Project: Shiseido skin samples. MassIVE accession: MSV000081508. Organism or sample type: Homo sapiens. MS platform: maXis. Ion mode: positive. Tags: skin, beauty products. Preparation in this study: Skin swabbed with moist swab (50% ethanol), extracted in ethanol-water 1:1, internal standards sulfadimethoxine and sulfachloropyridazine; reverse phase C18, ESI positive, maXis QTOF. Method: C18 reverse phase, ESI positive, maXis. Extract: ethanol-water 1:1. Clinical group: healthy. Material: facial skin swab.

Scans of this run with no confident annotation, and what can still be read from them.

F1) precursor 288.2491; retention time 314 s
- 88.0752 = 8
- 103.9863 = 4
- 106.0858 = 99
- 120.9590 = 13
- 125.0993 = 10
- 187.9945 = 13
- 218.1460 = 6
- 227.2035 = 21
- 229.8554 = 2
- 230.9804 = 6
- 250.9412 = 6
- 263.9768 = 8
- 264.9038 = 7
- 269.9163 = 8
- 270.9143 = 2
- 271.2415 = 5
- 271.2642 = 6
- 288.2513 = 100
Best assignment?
Low-mass fragments fit 88.0752 C4H10NO+.

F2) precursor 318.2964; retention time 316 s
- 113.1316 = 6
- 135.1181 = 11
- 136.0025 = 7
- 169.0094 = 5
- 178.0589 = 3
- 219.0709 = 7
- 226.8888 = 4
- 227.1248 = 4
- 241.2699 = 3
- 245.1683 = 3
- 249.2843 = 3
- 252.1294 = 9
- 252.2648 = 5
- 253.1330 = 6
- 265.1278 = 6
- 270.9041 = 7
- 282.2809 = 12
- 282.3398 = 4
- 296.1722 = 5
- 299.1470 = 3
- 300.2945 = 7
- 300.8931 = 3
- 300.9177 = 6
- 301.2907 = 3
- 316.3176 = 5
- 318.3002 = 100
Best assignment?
Low-mass fragments fit 113.1316 C8H17+.

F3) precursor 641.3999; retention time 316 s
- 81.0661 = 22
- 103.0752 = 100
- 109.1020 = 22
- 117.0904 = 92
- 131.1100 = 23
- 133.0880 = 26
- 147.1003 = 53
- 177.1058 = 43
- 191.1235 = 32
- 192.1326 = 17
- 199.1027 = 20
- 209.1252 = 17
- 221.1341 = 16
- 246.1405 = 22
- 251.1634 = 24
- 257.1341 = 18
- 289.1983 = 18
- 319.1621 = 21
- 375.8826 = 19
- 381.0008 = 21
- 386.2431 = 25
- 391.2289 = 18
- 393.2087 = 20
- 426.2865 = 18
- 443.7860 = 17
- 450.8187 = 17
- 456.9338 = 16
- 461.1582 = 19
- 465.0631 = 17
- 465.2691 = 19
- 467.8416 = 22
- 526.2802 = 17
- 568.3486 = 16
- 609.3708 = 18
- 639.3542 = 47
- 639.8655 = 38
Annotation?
Mass differences fit CH4O to 609.3708. Low-mass fragments fit 109.1020 C8H13+.

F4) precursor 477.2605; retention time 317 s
- 121.0975 = 18
- 135.0885 = 23
- 147.0823 = 30
- 171.0835 = 18 "C9H12FO2+"
- 173.0932 = 19
- 178.1189 = 19
- 185.0988 = 48 "C10H14FO2+"
- 213.1252 = 27 "C15H17O+"
- 233.0981 = 18
- 241.0987 = 19 "C19H13+"
- 253.1677 = 24 "C11H25O6+"
- 261.1295 = 21
- 262.1350 = 39
- 263.1358 = 34
- 276.1561 = 27
- 277.1190 = 26
- 277.1617 = 30
- 279.1721 = 54 "C20H23O+ (loss of C7H15FO5)"
- 291.1550 = 19
- 306.9793 = 20
- 309.1768 = 21
- 314.3737 = 18
- 319.1711 = 31 "C19H24FO3+ (loss of C8H14O3)"
- 321.1185 = 18
- 337.1711 = 59
- 338.1850 = 22
- 346.8528 = 20
- 352.8077 = 20
- 352.8676 = 18
- 355.1888 = 100
- 356.2016 = 26
- 357.1975 = 18 "C26H26F+ (loss of CH12O6)"
- 362.8698 = 19
- 417.8449 = 19
- 461.3242 = 18
- 477.2632 = 25 "C27H38FO6+ precursor"
Best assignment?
[M+H]+ of C27H37FO6; a weak lead is Dexamethasone valerate, CCCCC(=O)OC1(C(=O)CO)C(C)CC2C3CCC4=CC(=O)C=CC4(C)C3(F)C(O)CC21C or something close to it. This scan alone may not settle the call.
Possible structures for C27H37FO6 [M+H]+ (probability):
Dexamethasone valerate, CCCCC(=O)OC1(C(=O)CO)C(C)CC2C3CCC4=CC(=O)C=CC4(C)C3(F)C(O)CC21C (42%)
CCCCC(=O)OCC(=O)C1(O)C(C)CC2C3CCC4=CC(=O)C=CC4(C)C3(F)C(O)CC21C (5%)
not listed (53%)

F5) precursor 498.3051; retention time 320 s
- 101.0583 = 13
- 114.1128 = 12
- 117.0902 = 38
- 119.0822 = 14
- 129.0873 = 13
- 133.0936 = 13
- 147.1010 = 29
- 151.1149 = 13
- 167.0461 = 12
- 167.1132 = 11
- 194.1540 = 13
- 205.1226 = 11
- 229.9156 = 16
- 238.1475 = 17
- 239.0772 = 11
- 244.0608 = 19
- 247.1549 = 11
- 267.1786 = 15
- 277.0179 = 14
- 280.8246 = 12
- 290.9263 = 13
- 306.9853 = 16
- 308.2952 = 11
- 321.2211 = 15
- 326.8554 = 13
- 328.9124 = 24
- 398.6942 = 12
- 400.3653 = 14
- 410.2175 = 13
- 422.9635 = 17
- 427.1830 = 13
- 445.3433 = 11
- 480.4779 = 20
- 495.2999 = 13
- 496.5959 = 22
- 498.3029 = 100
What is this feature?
Tentative composition C21H44N3O10+. This scan alone may not settle the call.

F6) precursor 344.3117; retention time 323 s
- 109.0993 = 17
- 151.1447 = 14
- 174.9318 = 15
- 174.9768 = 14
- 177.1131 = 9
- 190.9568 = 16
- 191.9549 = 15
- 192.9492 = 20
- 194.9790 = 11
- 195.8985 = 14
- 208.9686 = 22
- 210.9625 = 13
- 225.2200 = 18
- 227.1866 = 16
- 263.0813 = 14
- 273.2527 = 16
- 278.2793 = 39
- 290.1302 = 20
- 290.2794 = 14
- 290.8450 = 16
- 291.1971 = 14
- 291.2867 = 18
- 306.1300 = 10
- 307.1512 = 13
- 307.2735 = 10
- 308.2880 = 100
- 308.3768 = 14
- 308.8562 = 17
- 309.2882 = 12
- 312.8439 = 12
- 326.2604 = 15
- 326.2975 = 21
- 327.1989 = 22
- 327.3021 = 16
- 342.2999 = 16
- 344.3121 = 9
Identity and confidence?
Tentative composition C20H42NO3+. This scan alone may not settle the call.

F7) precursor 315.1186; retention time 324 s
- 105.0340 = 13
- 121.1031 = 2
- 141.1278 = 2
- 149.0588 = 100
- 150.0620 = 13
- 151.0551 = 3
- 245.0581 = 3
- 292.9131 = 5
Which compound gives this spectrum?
Candidate ion formulas, none certain: C13H19N2O7+, score 0.19.

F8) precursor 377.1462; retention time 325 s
- 113.9628 = 6
- 131.9745 = 3
- 136.9217 = 4
- 143.1151 = 2
- 149.0569 = 3
- 172.9389 = 3
- 190.9524 = 11
- 206.1495 = 3
- 208.9638 = 4
- 228.8683 = 4
- 234.0827 = 3
- 267.1513 = 3
- 272.8381 = 3
- 290.8535 = 4
- 307.1157 = 3
- 312.1284 = 3
- 323.1219 = 7 "C22H15N2O+ (loss of 3 H2O)"
- 325.1139 = 6
- 325.2670 = 3
- 329.1419 = 5
- 330.2920 = 4
- 341.1309 = 100 "C22H17N2O2+ (loss of 2 H2O)"
- 342.1342 = 16
- 343.0244 = 4
- 343.1237 = 2
- 343.1481 = 3
- 345.1691 = 3
- 346.0961 = 3
- 348.1704 = 4
- 357.0998 = 6
- 359.1409 = 71 "C22H19N2O3+ (loss of H2O)"
- 360.1469 = 12
- 361.1458 = 9
- 362.9691 = 2
- 375.1983 = 6
- 377.1487 = 35 "C22H21N2O4+ precursor"
Which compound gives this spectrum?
Tentative composition C22H21N2O4+. This scan alone may not settle the call.
Possible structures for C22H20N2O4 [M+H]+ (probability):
2,5-bis(4-methylanilino)terephthalic acid, Cc1ccc(Nc2cc(C(=O)O)c(Nc3ccc(C)cc3)cc2C(=O)O)cc1 (24%)
2,5-bis(2-methylanilino)terephthalic acid, Cc1ccccc1Nc1cc(C(=O)O)c(Nc2ccccc2C)cc1C(=O)O (6%)
not listed (70%)

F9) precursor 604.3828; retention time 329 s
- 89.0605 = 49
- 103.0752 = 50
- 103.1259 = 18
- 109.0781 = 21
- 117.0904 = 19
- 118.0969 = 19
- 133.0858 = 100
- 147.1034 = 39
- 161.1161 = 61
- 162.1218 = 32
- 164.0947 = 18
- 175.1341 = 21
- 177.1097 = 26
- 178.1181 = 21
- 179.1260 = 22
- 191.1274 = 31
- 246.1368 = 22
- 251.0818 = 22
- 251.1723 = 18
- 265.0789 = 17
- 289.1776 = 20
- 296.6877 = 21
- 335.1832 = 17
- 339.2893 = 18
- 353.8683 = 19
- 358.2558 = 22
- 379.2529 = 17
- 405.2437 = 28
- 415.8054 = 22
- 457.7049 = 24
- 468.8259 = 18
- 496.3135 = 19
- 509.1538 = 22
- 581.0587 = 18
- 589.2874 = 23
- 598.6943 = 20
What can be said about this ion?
Low-mass fragments fit 118.0969 C4H12N3O+, 89.0605 C4H9O2+. Commonly read as 89.0605 (polyethylene glycol unit), though other structures fit.

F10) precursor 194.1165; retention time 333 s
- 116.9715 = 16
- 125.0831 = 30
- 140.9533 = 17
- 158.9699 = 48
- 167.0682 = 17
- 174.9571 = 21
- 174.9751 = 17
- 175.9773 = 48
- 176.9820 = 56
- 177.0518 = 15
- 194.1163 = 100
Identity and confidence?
Tentative composition C11H16NO2+. This scan alone may not settle the call. Some main peaks are unassigned, so the spectrum may be mixed.

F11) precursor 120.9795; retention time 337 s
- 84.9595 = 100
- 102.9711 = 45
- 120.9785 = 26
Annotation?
Reads as calcium adduct ion (CaCH5O4+). This scan alone may not settle the call.

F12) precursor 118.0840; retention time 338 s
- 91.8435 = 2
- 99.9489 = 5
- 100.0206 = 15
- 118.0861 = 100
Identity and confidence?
Tentative composition C5H12NO2+.

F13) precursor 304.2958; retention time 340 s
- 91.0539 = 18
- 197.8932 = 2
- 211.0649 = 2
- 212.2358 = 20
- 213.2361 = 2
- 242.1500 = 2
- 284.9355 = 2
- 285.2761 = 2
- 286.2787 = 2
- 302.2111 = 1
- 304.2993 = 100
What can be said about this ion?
Candidate ion formulas, none certain: C16H38N3O2+, score 0.08.

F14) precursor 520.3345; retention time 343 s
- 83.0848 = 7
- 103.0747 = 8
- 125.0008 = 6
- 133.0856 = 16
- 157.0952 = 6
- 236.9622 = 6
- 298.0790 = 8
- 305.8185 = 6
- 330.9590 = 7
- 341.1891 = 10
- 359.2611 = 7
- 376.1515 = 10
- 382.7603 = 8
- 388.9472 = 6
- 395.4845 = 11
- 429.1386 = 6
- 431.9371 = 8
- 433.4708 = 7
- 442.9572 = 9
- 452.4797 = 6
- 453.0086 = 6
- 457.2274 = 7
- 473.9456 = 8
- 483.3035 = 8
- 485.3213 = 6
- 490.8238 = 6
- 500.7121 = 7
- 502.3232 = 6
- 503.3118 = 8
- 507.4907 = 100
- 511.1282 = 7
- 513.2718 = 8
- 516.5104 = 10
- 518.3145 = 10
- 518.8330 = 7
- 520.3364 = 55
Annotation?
Tentative composition C26H51NO7P+. This scan alone may not settle the call. Some main peaks are unassigned, so the spectrum may be mixed.

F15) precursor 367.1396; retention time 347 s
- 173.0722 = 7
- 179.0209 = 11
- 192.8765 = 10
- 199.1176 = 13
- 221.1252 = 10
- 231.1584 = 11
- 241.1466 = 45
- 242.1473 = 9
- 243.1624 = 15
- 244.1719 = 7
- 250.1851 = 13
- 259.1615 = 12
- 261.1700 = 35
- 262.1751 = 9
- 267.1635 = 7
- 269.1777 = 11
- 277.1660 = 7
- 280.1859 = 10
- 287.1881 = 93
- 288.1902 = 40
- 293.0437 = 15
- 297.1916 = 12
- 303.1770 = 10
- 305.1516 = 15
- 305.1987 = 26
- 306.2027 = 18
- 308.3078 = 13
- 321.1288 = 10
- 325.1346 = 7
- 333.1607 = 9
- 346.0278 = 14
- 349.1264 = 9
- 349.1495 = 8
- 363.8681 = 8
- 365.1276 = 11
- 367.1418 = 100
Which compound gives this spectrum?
Candidate ion formulas, none certain: C15H29O6P2+, score 0.13.
